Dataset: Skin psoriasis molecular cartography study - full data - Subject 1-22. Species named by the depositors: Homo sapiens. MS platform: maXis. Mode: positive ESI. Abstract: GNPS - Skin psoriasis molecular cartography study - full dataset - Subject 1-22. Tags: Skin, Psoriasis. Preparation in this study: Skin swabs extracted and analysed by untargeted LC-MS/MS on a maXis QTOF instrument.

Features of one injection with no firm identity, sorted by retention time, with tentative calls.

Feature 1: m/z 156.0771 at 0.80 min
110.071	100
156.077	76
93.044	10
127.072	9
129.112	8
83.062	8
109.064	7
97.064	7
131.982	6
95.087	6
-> Ion C6H10N3O2+, likely [M+H]+ of C6H9N3O2; structure open. Class: Carboxylic acids and derivatives.
Annotated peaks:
- 156.077: C6H10N3O2+ (precursor)
- 110.071: C5H8N3+ loss of CH2O2
- 93.044: C5H5N2+ loss of CH5NO2
Structure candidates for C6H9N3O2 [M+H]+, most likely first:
- 39% histidine, NC(Cc1c[nH]cn1)C(=O)O
- 4% Cc1ncc(N)n1CC(=O)O (in silico)
- 57% other

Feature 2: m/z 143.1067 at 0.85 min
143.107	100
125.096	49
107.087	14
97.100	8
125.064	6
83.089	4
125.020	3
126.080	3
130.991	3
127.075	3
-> Ion C8H15O2+, likely [M+H]+ of C8H14O2; structure open. A better scan would help confirm this.
Annotated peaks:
- 143.107: C8H15O2+ (precursor)
- 127.075: C7H11O2+ loss of CH4
- 125.096: C8H13O+ loss of H2O
- 97.100: C7H13+ loss of CH2O2
Structure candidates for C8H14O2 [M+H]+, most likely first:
- 19% gamma-Octanolactone, CCCCC1CCC(=O)O1
- 7% CCCC1CCCC(=O)O1
- 74% other

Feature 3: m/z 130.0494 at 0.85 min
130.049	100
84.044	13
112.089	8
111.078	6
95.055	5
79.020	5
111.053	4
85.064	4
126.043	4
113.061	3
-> Ion C5H8NO3+, likely [M+H]+ of C5H7NO3; structure open.

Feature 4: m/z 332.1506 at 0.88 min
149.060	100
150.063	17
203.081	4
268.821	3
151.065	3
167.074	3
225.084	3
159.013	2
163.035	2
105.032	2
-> [M+NH4]+ of C18H18O5, probably Diethylene glycol dibenzoate, O=C(OCCOCCOC(=O)c1ccccc1)c1ccccc1. A better scan would help confirm this.
Annotated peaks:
- 149.060: C9H9O2+ (*CCOC(=O)c1ccccc1)
Structure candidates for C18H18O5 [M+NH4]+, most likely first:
- 73% Diethylene glycol dibenzoate, O=C(OCCOCCOC(=O)c1ccccc1)c1ccccc1
- 27% other

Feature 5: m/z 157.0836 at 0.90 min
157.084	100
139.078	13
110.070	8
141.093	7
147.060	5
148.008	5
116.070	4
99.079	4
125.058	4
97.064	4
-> Tentative composition C6H14NaO3+. A better scan would help confirm this.

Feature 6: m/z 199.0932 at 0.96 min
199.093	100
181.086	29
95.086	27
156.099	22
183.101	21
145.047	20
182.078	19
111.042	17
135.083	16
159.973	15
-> Tentative composition C8H16NaO4+. Another ion of the same compound would help confirm this.

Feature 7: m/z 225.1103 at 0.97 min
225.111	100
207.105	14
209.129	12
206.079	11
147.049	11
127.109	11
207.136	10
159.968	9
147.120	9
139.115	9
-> Tentative composition C12H17O4+. A better scan would help confirm this.

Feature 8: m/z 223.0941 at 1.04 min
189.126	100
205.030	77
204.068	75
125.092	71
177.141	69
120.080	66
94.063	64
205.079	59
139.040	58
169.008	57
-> Unassigned.

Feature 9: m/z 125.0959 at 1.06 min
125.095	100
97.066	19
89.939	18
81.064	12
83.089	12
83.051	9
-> Ion C8H13O+, likely [M+H]+ of C8H12O; structure open.

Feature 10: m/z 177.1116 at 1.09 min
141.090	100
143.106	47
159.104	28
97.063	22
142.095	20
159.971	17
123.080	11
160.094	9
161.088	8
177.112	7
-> Ion formula C8H17O4+; adduct and structure open. A better scan would help confirm this.

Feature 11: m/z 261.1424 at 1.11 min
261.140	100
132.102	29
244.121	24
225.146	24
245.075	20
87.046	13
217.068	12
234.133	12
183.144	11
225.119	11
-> Mass differences fit HCN to 234.133.

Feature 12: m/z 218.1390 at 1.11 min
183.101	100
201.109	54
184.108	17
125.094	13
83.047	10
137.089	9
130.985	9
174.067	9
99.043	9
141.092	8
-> Ion C10H20NO4+, likely [M+NH4]+ of C10H16O4; structure open. A better scan would help confirm this.
Annotated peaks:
- 183.101: C10H15O3+ loss of H2O + NH3
- 141.092: C8H13O2+ loss of C2H7NO2
- 99.043: C5H7O2+
Structure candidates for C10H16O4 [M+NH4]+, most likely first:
- 29% 6,9-dioxo-decanoic acid, CC(=O)CCC(=O)CCCCC(=O)O
- 4% 2-[1-(carboxymethyl)cyclohexyl]acetic acid, O=C(O)CC1(CC(=O)O)CCCCC1
- 67% other

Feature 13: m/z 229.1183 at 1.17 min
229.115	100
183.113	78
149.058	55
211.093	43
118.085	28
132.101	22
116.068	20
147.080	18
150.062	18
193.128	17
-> Mass differences fit CH2O2 to 183.113.

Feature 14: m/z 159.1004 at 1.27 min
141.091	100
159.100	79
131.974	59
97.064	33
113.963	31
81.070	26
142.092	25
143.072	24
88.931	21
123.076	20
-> Ion formula C8H15O3+; adduct and structure open. A better scan would help confirm this.

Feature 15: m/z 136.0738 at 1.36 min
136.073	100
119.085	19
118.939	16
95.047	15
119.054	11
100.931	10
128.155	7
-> Tentative composition C6H11NNaO+. A better scan would help confirm this.

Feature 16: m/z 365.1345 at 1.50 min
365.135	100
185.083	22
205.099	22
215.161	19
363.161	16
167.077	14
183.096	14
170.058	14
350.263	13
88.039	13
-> Ion formula C20H22NaO5+; adduct and structure open. Another ion of the same compound would help confirm this.

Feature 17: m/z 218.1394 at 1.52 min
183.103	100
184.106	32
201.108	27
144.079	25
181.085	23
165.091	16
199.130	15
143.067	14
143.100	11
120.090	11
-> Ion formula C10H20NO4+; adduct and structure open. Much of the strong signal is not assigned to this ion.

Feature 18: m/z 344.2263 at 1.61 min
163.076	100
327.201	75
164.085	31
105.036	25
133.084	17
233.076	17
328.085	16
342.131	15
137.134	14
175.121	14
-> Tentative composition C14H34NO8+. A better scan would help confirm this.

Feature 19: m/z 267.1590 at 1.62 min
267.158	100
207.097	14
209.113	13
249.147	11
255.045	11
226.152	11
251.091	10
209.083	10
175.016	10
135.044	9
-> Tentative composition C15H23O4+.

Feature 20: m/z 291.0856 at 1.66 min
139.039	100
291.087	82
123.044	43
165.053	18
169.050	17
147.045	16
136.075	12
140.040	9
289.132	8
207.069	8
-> [M+H]+ of C15H14O6; a weak lead is epicatechin, Oc1cc(O)c2c(c1)OC(c1ccc(O)c(O)c1)C(O)C2 or something close to it. Class: Flavonoids.
Annotated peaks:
- 291.087: C15H15O6+ (precursor)
- 169.050: C8H9O4+
- 147.045: C9H7O2+
- 139.039: C7H7O3+
- 123.044: C7H7O2+
Structure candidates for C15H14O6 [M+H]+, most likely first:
- 35% epicatechin, Oc1cc(O)c2c(c1)OC(c1ccc(O)c(O)c1)C(O)C2
- 4% 3`,4,4`,5,7-Pentahydroxyflavan, Oc1cc(O)c2c(c1)OC(c1ccc(O)c(O)c1)CC2O
- 61% other

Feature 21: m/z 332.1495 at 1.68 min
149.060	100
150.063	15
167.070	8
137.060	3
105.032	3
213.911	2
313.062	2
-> [M+NH4]+ of C18H18O5, probably Diethylene glycol dibenzoate, O=C(OCCOCCOC(=O)c1ccccc1)c1ccccc1. A better scan would help confirm this.
Annotated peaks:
- 167.070: C9H11O3+ (*OCCOC(=O)c1ccccc1)
- 149.060: C9H9O2+ (*CCOC(=O)c1ccccc1)
Structure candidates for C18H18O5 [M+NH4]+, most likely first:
- 73% Diethylene glycol dibenzoate, O=C(OCCOCCOC(=O)c1ccccc1)c1ccccc1
- 27% other

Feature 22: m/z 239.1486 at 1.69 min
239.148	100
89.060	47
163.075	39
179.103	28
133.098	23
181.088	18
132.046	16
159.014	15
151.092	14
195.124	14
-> Tentative composition C10H23O6+. A better scan would help confirm this. Much of the strong signal is not assigned to this ion.

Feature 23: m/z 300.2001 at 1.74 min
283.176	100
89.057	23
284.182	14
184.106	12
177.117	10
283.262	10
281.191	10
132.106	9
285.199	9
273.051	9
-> Tentative composition C12H30NO7+. A better scan would help confirm this.
Annotated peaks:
- 283.176: C12H27O7+ loss of NH3
Structure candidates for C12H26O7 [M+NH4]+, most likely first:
- 43% Hexaethylene glycol, OCCOCCOCCOCCOCCOCCO
- 57% other

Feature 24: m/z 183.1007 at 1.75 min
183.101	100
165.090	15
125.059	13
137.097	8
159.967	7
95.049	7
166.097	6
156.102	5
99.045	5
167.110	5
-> Ion formula C10H15O3+; adduct and structure open.

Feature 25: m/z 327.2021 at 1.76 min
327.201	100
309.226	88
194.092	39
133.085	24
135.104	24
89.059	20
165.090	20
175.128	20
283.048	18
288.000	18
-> Tentative composition C14H31O8+. A better scan would help confirm this. Much of the strong signal is not assigned to this ion.

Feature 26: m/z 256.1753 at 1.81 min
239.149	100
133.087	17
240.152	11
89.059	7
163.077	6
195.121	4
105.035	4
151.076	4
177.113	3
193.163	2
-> Tentative composition C10H26NO6+. Another ion of the same compound would help confirm this.
Annotated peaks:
- 239.149: C10H23O6+ loss of NH3
- 89.059: C4H9O2+

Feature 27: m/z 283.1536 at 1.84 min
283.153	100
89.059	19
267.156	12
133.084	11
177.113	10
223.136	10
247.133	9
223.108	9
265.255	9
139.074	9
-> Ion C15H23O5+, likely [M+H]+ of C15H22O5; structure open.

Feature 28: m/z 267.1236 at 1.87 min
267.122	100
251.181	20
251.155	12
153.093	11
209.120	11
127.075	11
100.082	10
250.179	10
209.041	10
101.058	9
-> No confident match or formula.

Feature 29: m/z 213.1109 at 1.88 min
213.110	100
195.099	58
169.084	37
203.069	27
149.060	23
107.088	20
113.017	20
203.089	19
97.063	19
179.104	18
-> Ion formula C11H17O4+; adduct and structure open. A better scan would help confirm this.

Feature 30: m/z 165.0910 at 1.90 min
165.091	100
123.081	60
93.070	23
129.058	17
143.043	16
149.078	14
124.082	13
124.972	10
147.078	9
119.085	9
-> Ion C10H13O2+, likely [M+H]+ of C10H12O2; structure open.
Annotated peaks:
- 165.091: C10H13O2+ (precursor)
- 123.081: C8H11O+ loss of C2H2O
- 119.085: C9H11+ loss of CH2O2
- 93.070: C7H9+ loss of C3H4O2
Structure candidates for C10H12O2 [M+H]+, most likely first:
- 12% 3'-methylidenespiro[1,3-dioxole-2,6'-bicyclo[3.2.0]heptane], C=C1CC2CC3(OC=CO3)C2C1
- 6% 2,5-dimethylbicyclo[3.2.1]oct-2-ene-6,8-dione, CC1=CCC2(C)C(=O)CC1C2=O
- 4% 2-[(1S)-4-methyl-2-oxocyclohex-3-en-1-yl]prop-2-enal, C=C(C=O)C1CCC(C)=CC1=O
- 78% other

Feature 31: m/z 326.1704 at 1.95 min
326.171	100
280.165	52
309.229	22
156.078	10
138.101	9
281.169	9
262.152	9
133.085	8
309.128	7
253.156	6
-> Ion C15H24N3O5+, likely [M+H]+ of C15H23N3O5; structure open. A better scan would help confirm this.
Annotated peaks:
- 326.171: C15H24N3O5+ (precursor)
- 280.165: C14H22N3O3+ loss of CH2O2
- 253.156: C13H21N2O3+ loss of C2H3NO2
- 156.078: C6H10N3O2+
- 133.085: C6H13O3+
Structure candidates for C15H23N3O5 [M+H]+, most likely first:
- 14% O=C(O)CCCCCCCC(=O)NC(Cc1cnc[nH]1)C(=O)O (in silico)
- 86% other

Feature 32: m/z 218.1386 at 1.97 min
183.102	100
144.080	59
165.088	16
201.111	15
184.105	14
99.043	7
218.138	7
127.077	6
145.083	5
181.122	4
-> Ion C10H20NO4+, likely [M+NH4]+ of C10H16O4; structure open. A better scan would help confirm this.
Annotated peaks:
- 218.138: C10H20NO4+ (precursor)
- 201.111: C10H17O4+ loss of NH3
- 183.102: C10H15O3+ loss of H2O + NH3
- 99.043: C5H7O2+
Structure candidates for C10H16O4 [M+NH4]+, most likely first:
- 21% 6,9-dioxo-decanoic acid, CC(=O)CCC(=O)CCCCC(=O)O
- 79% other

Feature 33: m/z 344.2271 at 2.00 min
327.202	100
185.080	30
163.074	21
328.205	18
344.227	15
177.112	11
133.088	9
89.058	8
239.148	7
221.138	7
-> [M+NH4]+ of C14H30O8, probably heptaethylene glycol, OCCOCCOCCOCCOCCOCCOCCO. Class: Organooxygen compounds. A better scan would help confirm this.
Annotated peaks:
- 344.227: C14H34NO8+ (precursor)
- 327.202: C14H31O8+ loss of NH3
- 239.148: C10H23O6+ (*OCCOCCOCCOCCOCCO)
- 185.080: C9H13O4+
- 177.112: C8H17O4+ (*CCOCCOCCOCCO)
Structure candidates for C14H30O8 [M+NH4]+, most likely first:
- 86% heptaethylene glycol, OCCOCCOCCOCCOCCOCCOCCO
- 14% other

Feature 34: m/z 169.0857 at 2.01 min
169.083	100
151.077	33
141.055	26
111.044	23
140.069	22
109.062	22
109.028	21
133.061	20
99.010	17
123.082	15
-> Mass differences fit C2H4 to 141.055.
